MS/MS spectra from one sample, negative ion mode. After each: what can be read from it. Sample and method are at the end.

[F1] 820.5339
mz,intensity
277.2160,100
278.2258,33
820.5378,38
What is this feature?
Best ion formula, uncertain: C43H79ClNO11-. This ion alone may not settle the call. (p = 0.75). RT 10.9 min. CE 30.
Peak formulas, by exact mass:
277.2160 C18H29O2-
278.2258 C15H33ClNO-
820.5378 precursor

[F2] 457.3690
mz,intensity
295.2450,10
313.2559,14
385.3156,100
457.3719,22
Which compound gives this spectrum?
Best ion formula, uncertain: C30H49O3-. A better scan would help confirm this. Some main peaks are unassigned, so the spectrum may be mixed. RT 11.0 min. CE 30.

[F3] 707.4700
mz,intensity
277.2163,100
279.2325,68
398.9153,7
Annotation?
Likely formula C40H69O8P ([M-H]-, ion C40H68O8P-). A better scan would help confirm this. (p = 0.92). RT 11.0 min. CE 30.
Chance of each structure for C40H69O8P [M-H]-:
CCCCCC=CCC=CCC=CCCCCC(=O)OCC(COP(=O)(O)OC)OC(=O)CCCCCCCC=CCC=CCCCCC (in silico) (0.14)
none of these (0.86)
Peak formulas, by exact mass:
277.2163 C18H29O2-
279.2325 C18H31O2-

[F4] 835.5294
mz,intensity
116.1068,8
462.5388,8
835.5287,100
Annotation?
Best ion formula, uncertain: C43H78O13P-. The selected precursor is its M+2 isotope peak. RT 11.0 min. CE 30.

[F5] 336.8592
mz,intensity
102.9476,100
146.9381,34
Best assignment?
Likely inorganic or metal-containing ion. (p = 0.80). RT 12.0 min. CE 30.

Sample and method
Organism or sample type: Ipomoea batatas
Mass spectrometer: Shimadzu LCMS-9030
Run details: material: leaves; strain: Bellevue; method: reversed-phase C18, negative mode, Shimadzu LCMS-9030 qTOF; extract: 80% methanol; chromatography: Reversed phase; Shim pack Velox C18 (100 x 2.1 mm, 2.7 um)
Project: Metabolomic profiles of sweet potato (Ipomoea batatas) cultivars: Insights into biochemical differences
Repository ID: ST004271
